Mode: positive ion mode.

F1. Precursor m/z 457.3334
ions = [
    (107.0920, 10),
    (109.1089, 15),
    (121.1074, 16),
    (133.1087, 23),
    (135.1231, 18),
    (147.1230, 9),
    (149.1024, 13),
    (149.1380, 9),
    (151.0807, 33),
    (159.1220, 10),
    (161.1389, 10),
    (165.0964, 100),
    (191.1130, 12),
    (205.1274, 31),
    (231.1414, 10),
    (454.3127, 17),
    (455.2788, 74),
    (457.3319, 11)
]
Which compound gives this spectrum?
Best ion formula, uncertain: C29H45O4+. Much of the strong signal is not assigned to this ion. Retention time: 418 s.

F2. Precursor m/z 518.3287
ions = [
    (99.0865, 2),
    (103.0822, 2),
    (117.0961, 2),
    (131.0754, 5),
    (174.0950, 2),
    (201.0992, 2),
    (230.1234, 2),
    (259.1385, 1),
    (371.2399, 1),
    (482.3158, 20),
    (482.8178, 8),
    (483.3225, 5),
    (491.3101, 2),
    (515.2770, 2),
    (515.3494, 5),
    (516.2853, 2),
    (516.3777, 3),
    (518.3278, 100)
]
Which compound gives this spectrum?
Best ion formula, uncertain: C26H49NO7P+. This scan alone may not settle the call. Retention time: 423 s.

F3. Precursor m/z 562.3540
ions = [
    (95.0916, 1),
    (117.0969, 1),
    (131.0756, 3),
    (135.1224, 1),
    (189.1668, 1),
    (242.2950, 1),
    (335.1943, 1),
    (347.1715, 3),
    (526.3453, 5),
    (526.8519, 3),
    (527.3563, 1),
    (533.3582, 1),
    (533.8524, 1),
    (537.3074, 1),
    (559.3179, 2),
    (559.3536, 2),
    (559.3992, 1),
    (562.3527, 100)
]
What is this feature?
Best ion formula, uncertain: C28H53NO8P+. Retention time: 426 s.

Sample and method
Organism: Mus musculus
Acquired on: impact
Preparation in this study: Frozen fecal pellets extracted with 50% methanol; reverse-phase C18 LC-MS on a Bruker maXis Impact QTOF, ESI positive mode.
Run details: method: LC-MS C18 positive ESI, maXis Impact; health: Chagas disease (infected); treatment: Trypanosoma cruzi infection (CL+Luc); extract: 50% methanol; latitude and longitude as deposited: 32.84 N, 117.26 W; time: day 7 post-infection; material: feces; infection phase: post
MassIVE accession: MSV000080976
